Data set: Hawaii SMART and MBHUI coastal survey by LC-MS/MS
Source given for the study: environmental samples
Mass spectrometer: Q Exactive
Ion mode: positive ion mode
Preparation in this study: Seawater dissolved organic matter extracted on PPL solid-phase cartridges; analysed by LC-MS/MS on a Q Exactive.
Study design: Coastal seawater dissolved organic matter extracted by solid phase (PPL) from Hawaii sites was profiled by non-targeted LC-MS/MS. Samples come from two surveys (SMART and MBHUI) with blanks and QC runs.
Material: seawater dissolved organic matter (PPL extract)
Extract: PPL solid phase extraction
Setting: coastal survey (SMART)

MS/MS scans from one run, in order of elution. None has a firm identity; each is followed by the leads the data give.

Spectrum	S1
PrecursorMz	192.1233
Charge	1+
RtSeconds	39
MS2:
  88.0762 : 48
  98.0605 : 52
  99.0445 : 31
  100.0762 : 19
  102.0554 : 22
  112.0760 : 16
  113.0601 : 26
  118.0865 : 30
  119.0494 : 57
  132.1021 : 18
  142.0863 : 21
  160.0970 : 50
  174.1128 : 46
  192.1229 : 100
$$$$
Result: Ion C8H18NO4+, likely [M+H]+ of C8H17NO4; structure open. Class: Organooxygen compounds. Confidence 0.88.
Annotated peaks: 88.0762 C4H10NO+ (C4H8O3 lost); 98.0605 C5H8NO+ (C3H10O3 lost); 99.0445 C5H7O2+ (C3H11NO2 lost); 100.0762 C5H10NO+ (C3H8O3 lost); 102.0554 C4H8NO2+ (C4H10O2 lost); 112.0760 C6H10NO+ (C2H8O3 lost); 113.0601 C6H9O2+ (C2H9NO2 lost); 118.0865 C5H12NO2+ (C3H6O2 lost); 132.1021 C6H14NO2+ (C2H4O2 lost); 142.0863 C7H12NO2+ (CH6O2 lost); 160.0970 C7H14NO3+ (CH4O lost); 174.1128 C8H16NO3+ (H2O lost); 192.1229 precursor

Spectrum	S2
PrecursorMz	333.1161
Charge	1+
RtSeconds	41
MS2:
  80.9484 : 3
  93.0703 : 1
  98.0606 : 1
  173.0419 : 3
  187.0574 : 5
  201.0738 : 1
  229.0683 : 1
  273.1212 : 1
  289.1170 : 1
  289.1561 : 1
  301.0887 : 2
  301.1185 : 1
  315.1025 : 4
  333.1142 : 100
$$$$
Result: Likely calcium adduct ion: CaC12H25N2O4S+. Confidence 0.61.

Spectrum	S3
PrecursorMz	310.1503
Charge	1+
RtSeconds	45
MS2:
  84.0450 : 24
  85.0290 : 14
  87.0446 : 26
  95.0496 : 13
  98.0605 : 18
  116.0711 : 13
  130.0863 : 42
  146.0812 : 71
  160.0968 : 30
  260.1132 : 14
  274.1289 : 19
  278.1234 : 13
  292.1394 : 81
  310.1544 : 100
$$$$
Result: Losses from the precursor: C6H12O6 to 130.0863. Ranked ion formulas (unconfirmed): C12H24NO8+ (score 0.87, explains 96%). Assuming C12H24NO8+: fragments: 292.1394 C12H22NO7+, 278.1234 C11H20NO7+, 274.1289 C12H20NO6+, 260.1132 C11H18NO6+, 160.0968 C7H14NO3+, 146.0812 C6H12NO3+, 130.0863 C6H12NO2+, 116.0711 C5H10NO2+, 98.0605 C5H8NO+, 95.0496 C6H7O+, 87.0446 C4H7O2+, 85.0290 C4H5O2+, 84.0450 C4H6NO+.

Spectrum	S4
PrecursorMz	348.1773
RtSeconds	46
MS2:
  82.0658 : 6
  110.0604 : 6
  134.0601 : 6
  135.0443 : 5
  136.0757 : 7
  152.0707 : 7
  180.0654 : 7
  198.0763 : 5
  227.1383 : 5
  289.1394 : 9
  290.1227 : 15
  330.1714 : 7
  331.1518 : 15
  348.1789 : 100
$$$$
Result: Losses from the precursor: NH3 to 331.1518. Fragments with one fitting formula: 152.0707 C8H10NO2+, 136.0757 C8H10NO+, 110.0604 C6H8NO+, 82.0658 C5H8N+. Possible markers: 136.0757 (tyrosine immonium).

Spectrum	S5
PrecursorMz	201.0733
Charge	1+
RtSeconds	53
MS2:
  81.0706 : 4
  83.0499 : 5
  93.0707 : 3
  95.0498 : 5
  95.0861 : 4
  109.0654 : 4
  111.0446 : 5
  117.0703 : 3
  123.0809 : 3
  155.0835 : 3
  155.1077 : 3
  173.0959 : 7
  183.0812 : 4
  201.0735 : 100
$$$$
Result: Ion formula probably C7H14NaO5+. Another ion of the same compound would help confirm this.

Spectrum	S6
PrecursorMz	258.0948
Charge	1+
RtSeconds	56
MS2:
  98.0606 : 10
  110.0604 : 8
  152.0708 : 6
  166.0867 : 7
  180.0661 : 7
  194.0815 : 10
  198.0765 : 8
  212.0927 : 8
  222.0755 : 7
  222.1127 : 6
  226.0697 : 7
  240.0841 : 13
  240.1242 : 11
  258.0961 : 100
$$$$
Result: Ion formula probably C9H17NNaO6+. Confidence 0.57.
Candidates for C9H17NO6 [M+Na]+, with the chance of each: 0.13 Methyl 2-acetamido-2-deoxy-glucopyranoside, COC1OC(CO)C(O)C(O)C1NC(C)=O; 0.87 not listed
Annotated peaks: 98.0606 C5H8NO+ (C4H9NaO5 lost); 110.0604 C6H8NO+ (C3H9NaO5 lost); 152.0708 C8H10NO2+ (CH7NaO4 lost); 166.0867 C9H12NO2+ (H5NaO4 lost); 180.0661 C9H10NO3+ (H7NaO3 lost); 198.0765 C9H12NO4+ (H5NaO2 lost); 226.0697 C8H13NNaO5+ (CH4O lost); 240.0841 C9H15NNaO5+ (H2O lost); 258.0961 precursor

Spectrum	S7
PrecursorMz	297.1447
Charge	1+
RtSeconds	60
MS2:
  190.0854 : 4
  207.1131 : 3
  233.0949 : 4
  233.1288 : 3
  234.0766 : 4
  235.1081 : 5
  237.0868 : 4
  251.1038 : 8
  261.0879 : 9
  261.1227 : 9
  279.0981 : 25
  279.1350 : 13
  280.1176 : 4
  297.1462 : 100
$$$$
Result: Losses from the precursor: H2O to 279.1350, C2H6O to 251.1038, CH2O2 + H2O to 233.1288.

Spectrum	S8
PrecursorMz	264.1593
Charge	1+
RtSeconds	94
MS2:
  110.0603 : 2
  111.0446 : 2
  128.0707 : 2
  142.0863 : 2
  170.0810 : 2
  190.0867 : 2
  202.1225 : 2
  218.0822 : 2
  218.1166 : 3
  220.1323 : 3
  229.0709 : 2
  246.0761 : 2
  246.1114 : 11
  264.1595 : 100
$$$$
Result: Ion formula C15H22NO3+; adduct and structure open.
